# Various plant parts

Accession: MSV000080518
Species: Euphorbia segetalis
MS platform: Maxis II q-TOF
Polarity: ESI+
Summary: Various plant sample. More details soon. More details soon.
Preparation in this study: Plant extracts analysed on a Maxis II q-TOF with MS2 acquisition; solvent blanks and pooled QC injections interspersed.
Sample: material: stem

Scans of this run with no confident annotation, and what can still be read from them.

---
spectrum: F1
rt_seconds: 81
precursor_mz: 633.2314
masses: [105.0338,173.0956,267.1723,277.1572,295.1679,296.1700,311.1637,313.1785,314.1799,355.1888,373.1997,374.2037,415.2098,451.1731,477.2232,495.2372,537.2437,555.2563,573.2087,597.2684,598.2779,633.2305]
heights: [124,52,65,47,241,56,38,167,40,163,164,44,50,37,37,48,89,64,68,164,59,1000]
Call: Ion C33H38NaO11+, likely [M+Na]+ of C33H38O11; structure open. This ion alone may not settle the call. Estimated probability 0.87.
Annotated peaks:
- 105.0338 = C7H5O+
- 173.0956 = C12H13O+
- 573.2087 = C31H34NaO9+ (loss of C2H4O2)
- 633.2305 = C33H38NaO11+ (precursor)

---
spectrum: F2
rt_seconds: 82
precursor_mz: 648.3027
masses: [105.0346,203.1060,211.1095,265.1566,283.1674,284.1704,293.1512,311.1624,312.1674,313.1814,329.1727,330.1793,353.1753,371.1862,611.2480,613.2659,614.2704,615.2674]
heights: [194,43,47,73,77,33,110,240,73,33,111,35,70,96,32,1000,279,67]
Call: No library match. Ranked ion formulas (unconfirmed): C33H46NO12+, score 0.14; C26H50NO17+, score 0.10. Precursor loses H2O + NH3 to 613.2659.

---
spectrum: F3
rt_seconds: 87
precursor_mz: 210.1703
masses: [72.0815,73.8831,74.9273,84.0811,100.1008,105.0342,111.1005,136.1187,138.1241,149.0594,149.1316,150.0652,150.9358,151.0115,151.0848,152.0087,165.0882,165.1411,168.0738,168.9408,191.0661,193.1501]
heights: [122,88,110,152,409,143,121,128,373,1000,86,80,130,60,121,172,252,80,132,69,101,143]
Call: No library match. Formula: undetermined.

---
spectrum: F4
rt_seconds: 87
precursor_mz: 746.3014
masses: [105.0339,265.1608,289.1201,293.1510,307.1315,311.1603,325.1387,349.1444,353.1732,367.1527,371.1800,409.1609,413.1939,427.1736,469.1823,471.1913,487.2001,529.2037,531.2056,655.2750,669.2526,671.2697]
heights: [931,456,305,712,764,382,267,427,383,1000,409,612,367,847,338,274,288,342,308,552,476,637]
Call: Ion formula probably C37H48NO15+. Estimated probability 0.51.
Annotated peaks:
- 105.0339 = C7H5O+
- 265.1608 = C19H21O+
- 289.1201 = C20H17O2+
- 293.1510 = C20H21O2+
- 307.1315 = C20H19O3+
- 311.1603 = C20H23O3+
- 349.1444 = C22H21O4+
- 353.1732 = C22H25O4+
- 367.1527 = C22H23O5+
- 371.1800 = C29H23+
- 413.1939 = C24H29O6+
- 427.1736 = C24H27O7+
- 469.1823 = C26H29O8+
- 529.2037 = C28H33O10+
- 531.2056 = C24H35O13+
- 655.2750 = C35H43O12+ (loss of C2H5NO3)
- 669.2526 = C35H41O13+ (loss of C2H7NO2)
- 671.2697 = C35H43O13+ (loss of C2H5NO2)

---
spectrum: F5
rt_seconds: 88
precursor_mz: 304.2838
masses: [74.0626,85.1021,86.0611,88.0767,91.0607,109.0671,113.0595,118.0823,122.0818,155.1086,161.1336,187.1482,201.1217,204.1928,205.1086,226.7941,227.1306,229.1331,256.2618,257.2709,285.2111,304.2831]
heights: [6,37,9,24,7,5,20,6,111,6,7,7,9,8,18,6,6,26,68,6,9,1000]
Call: [M+H]+ of C17H37NO3; a weak lead is N,N-bis(2-hydroxyethyl)tridecan-1-amine oxide, CCCCCCCCCCCCC[N+]([O-])(CCO)CCO or something close to it. Estimated probability 0.60.
Structure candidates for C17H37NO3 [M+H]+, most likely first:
- N,N-bis(2-hydroxyethyl)tridecan-1-amine oxide, CCCCCCCCCCCCC[N+]([O-])(CCO)CCO: 60%
- none of these: 40%
Annotated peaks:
- 85.1021 = C6H13+
- 86.0611 = C4H8NO+
- 88.0767 = C4H10NO+
- 113.0595 = C6H9O2+
- 122.0818 = C4H12NO3+
- 161.1336 = C12H17+
- 256.2618 = C16H34NO+ (loss of CH4O2)
- 304.2831 = C17H38NO3+ (precursor)

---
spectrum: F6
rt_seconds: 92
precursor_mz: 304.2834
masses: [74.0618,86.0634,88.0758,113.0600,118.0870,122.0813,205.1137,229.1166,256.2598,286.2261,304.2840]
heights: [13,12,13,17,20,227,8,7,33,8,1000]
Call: [M+H]+ of C17H37NO3; a weak lead is N,N-bis(2-hydroxyethyl)tridecan-1-amine oxide, CCCCCCCCCCCCC[N+]([O-])(CCO)CCO or something close to it. Class: Organonitrogen compounds. Estimated probability 0.67.
Structure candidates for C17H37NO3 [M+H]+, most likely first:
- N,N-bis(2-hydroxyethyl)tridecan-1-amine oxide, CCCCCCCCCCCCC[N+]([O-])(CCO)CCO: 67%
- none of these: 33%
Annotated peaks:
- 74.0618 = C3H8NO+
- 88.0758 = C4H10NO+
- 113.0600 = C6H9O2+
- 118.0870 = C5H12NO2+
- 122.0813 = C4H12NO3+
- 304.2840 = C17H38NO3+ (precursor)

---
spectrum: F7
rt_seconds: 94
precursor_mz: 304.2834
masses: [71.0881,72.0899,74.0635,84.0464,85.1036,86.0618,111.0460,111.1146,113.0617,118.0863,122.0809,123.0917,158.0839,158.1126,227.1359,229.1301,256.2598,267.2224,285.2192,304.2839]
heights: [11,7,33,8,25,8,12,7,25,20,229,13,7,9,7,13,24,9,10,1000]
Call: Ion formula probably C17H38NO3+. This scan alone may not settle the call. Estimated probability 0.88.
Annotated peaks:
- 118.0863 = C5H12NO2+
- 122.0809 = C4H12NO3+
- 304.2839 = C17H38NO3+ (precursor)

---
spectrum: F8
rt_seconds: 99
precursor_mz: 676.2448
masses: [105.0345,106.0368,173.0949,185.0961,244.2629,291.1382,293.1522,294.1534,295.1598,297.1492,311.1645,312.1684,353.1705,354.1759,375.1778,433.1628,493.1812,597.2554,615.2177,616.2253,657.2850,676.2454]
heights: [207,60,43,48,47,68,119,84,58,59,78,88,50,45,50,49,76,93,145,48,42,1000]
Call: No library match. Ranked ion formulas (unconfirmed): C29H42NO17+, score 0.50. Precursor loses C2H4O2 to 616.2253.

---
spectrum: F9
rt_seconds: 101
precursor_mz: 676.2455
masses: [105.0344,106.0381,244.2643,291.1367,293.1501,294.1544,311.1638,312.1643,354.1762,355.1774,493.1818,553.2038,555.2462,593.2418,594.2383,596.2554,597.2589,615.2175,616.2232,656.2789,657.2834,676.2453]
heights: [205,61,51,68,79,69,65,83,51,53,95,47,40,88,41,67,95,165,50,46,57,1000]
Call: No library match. Ranked ion formulas (unconfirmed): C29H42NO17+, score 0.39; C38H39NNaO9+, score 0.10.

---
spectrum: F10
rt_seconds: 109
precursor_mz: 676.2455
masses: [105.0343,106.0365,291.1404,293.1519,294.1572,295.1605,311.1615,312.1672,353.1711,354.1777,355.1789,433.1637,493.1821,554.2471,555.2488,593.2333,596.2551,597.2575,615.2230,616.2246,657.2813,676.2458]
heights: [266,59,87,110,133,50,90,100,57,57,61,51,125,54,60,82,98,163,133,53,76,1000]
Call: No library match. Ranked ion formulas (unconfirmed): C29H42NO17+, score 0.40.

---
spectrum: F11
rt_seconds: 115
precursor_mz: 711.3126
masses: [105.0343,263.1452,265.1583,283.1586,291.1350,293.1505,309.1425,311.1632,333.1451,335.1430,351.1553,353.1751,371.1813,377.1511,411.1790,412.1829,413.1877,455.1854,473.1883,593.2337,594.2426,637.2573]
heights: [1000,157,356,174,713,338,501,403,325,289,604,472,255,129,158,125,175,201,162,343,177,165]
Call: Ion formula probably C37H47N2O12+. This ion alone may not settle the call. Estimated probability 0.86.
Annotated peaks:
- 105.0343 = C7H5O+
- 263.1452 = C19H19O+
- 265.1583 = C19H21O+
- 309.1425 = C15H21N2O5+
- 353.1751 = C22H25O4+
- 412.1829 = C16H30NO11+
- 473.1883 = C24H29N2O8+
- 594.2426 = C36H36NO7+

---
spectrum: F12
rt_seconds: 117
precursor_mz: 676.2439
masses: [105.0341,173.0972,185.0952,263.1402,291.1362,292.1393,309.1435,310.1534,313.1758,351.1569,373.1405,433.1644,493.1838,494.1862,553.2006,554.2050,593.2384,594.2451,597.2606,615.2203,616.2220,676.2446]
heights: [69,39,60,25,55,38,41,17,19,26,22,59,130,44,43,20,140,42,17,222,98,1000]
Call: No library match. Ranked ion formulas (unconfirmed): C29H42NO17+, score 0.43.

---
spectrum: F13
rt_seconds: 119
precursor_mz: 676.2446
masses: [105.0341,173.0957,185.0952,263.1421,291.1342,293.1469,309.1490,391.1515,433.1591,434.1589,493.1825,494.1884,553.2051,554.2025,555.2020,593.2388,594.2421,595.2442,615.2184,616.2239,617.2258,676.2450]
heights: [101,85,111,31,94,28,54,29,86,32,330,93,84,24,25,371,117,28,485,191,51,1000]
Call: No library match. Ranked ion formulas (unconfirmed): C29H42NO17+, score 0.39.

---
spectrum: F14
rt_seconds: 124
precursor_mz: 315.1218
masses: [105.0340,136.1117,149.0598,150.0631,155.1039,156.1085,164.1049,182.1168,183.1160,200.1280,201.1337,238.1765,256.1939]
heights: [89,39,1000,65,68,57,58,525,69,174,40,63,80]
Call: [M+H]+ of C18H18O5, probably Diethylene glycol dibenzoate, O=C(OCCOCCOC(=O)c1ccccc1)c1ccccc1. Estimated probability 0.80.
Structure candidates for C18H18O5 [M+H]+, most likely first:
- Diethylene glycol dibenzoate, O=C(OCCOCCOC(=O)c1ccccc1)c1ccccc1: 80%
- none of these: 20%
Annotated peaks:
- 105.0340 = C7H5O+ benzoyl
- 149.0598 = C9H9O2+
- 183.1160 = C14H15+

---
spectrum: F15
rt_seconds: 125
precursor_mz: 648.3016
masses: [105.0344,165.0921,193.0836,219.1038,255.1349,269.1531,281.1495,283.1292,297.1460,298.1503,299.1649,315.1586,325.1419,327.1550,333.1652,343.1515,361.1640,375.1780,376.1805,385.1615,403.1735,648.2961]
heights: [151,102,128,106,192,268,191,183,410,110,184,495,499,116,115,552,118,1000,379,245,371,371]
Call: Ion formula probably C33H46NO12+. Estimated probability 0.51.
Annotated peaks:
- 105.0344 = C7H5O+
- 165.0921 = C10H13O2+
- 193.0836 = C11H13O3+
- 255.1349 = C17H19O2+
- 269.1531 = C18H21O2+
- 283.1292 = C18H19O3+
- 297.1460 = C19H21O3+
- 299.1649 = C19H23O3+
- 315.1586 = C19H23O4+
- 325.1419 = C20H21O4+
- 327.1550 = C20H23O4+
- 361.1640 = C20H25O6+
- 375.1780 = C21H27O6+
- 385.1615 = C22H25O6+
- 403.1735 = C22H27O7+
- 648.2961 = C33H46NO12+ (precursor)

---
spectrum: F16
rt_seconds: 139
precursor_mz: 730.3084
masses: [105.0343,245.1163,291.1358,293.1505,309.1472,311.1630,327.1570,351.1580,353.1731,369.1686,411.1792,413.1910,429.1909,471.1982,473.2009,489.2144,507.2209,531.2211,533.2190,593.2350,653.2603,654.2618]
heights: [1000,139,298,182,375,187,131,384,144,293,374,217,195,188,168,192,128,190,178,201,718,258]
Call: Likely C=C1C(OC(C)=O)C(OC(=O)c2ccccc2)C(=O)C(C)(C)C=CC(C)C(=O)C2(OC(C)=O)CC(C)(OC(C)=O)C(OC(C)=O)C2C1OC(C)=O or a close isomer (C37H44O14, [M+NH4]+). Estimated probability 0.80.
Annotated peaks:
- 105.0343 = C7H5O+
- 245.1163 = C15H17O3+
- 291.1358 = C20H19O2+
- 293.1505 = C20H21O2+
- 309.1472 = C20H21O3+
- 311.1630 = C20H23O3+
- 327.1570 = C20H23O4+
- 351.1580 = C22H23O4+
- 353.1731 = C22H25O4+
- 369.1686 = C22H25O5+
- 411.1792 = C24H27O6+
- 413.1910 = C24H29O6+
- 471.1982 = C26H31O8+
- 473.2009 = C22H33O11+
- 507.2209 = C26H35O10+
- 531.2211 = C28H35O10+
- 593.2350 = C33H37O10+
- 653.2603 = C35H41O12+ (loss of C2H7NO2)

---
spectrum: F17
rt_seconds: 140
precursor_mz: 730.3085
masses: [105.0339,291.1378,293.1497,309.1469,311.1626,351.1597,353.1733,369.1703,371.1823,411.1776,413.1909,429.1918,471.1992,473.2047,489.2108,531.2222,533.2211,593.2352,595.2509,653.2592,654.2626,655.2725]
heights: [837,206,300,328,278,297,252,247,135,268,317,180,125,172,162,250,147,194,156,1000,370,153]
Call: Likely C=C1C(OC(C)=O)C(OC(=O)c2ccccc2)C(=O)C(C)(C)C=CC(C)C(=O)C2(OC(C)=O)CC(C)(OC(C)=O)C(OC(C)=O)C2C1OC(C)=O or a close isomer (C37H44O14, [M+NH4]+). Estimated probability 0.81.
Annotated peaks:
- 105.0339 = C7H5O+
- 291.1378 = C20H19O2+
- 293.1497 = C20H21O2+
- 309.1469 = C20H21O3+
- 311.1626 = C20H23O3+
- 351.1597 = C22H23O4+
- 353.1733 = C22H25O4+
- 369.1703 = C22H25O5+
- 411.1776 = C24H27O6+
- 413.1909 = C24H29O6+
- 471.1992 = C26H31O8+
- 473.2047 = C22H33O11+
- 489.2108 = C26H33O9+
- 531.2222 = C28H35O10+
- 593.2352 = C33H37O10+
- 595.2509 = C33H39O10+
- 653.2592 = C35H41O12+ (loss of C2H7NO2)
- 655.2725 = C35H43O12+ (loss of C2H5NO2)

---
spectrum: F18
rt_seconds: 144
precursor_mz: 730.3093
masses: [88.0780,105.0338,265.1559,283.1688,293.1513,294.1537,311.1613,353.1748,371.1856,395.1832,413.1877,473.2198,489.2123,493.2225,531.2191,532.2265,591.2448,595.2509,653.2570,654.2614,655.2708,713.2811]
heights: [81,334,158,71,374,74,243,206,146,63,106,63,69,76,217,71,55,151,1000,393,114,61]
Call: Likely C=C1C(OC(C)=O)C(OC(=O)c2ccccc2)C(=O)C(C)(C)C=CC(C)C(=O)C2(OC(C)=O)CC(C)(OC(C)=O)C(OC(C)=O)C2C1OC(C)=O or a close isomer (C37H44O14, [M+NH4]+). Estimated probability 0.78.
Annotated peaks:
- 105.0338 = C7H5O+
- 265.1559 = C19H21O+
- 283.1688 = C19H23O2+
- 293.1513 = C20H21O2+
- 311.1613 = C20H23O3+
- 353.1748 = C22H25O4+
- 371.1856 = C22H27O5+
- 531.2191 = C28H35O10+
- 532.2265 = C31H34NO7+
- 591.2448 = C30H39O12+
- 595.2509 = C33H39O10+
- 653.2570 = C35H41O12+ (loss of C2H7NO2)
- 655.2708 = C35H43O12+ (loss of C2H5NO2)
- 713.2811 = C37H45O14+ (loss of NH3)

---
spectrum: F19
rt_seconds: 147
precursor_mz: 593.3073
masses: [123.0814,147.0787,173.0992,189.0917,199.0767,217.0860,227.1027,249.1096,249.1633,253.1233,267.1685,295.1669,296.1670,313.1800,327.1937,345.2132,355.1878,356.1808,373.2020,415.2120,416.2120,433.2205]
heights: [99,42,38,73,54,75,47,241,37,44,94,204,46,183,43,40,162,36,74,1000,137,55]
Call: Ion formula probably C30H45N2O10+. This ion alone may not settle the call. Estimated probability 0.89.
Annotated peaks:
- 123.0814 = C8H11O+
- 147.0787 = C10H11O+
- 189.0917 = C12H13O2+
- 199.0767 = C13H11O2+
- 217.0860 = C13H13O3+
- 227.1027 = C10H15N2O4+
- 253.1233 = C17H17O2+
- 267.1685 = C14H23N2O3+
- 313.1800 = C20H25O3+
- 415.2120 = C24H31O6+

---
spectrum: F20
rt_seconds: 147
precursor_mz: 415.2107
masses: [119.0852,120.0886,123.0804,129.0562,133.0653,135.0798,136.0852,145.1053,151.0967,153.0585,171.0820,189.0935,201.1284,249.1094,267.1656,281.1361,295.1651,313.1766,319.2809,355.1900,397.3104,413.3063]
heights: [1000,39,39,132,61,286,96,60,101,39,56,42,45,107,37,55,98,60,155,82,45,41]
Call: Ion C24H31O6+, likely [M+H]+ of C24H30O6; structure open. Estimated probability 0.89.
Structure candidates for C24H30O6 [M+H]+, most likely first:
- CCc1ccc(C2OC3COC(c4ccc(CC)cc4)OC3C(C(O)CO)O2)cc1: 20%
- Dimethyldibenzylidene sorbitol, Cc1ccc(C2OC3COC(c4ccc(C)c(C)c4)OC3C(C(O)CO)O2)cc1C: 10%
- none of these: 70%
Annotated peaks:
- 119.0852 = C9H11+
- 129.0562 = C6H9O3+
- 133.0653 = C9H9O+
- 135.0798 = C9H11O+
- 151.0967 = C6H15O4+
- 171.0820 = C12H11O+
- 201.1284 = C14H17O+
- 249.1094 = C14H17O4+
- 281.1361 = C15H21O5+
- 313.1766 = C20H25O3+
- 355.1900 = C22H27O4+ (loss of C2H4O2)

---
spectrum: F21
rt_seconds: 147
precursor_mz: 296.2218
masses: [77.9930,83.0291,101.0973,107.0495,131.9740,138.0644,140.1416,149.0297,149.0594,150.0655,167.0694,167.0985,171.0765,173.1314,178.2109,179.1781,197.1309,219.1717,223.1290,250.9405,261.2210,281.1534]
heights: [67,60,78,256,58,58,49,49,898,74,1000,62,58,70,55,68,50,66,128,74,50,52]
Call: Ion formula probably C17H30NO3+. Estimated probability 0.83.
Annotated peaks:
- 101.0973 = C6H13O+
- 107.0495 = C7H7O+
- 140.1416 = C9H18N+
- 149.0594 = C9H9O2+
- 167.0694 = C9H11O3+
- 179.1781 = C13H23+
- 197.1309 = C15H17+ (loss of C2H13NO3)
- 219.1717 = C15H23O+ (loss of C2H7NO2)

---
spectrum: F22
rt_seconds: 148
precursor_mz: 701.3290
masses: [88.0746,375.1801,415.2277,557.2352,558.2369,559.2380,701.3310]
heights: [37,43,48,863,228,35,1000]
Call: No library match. Formula: undetermined.
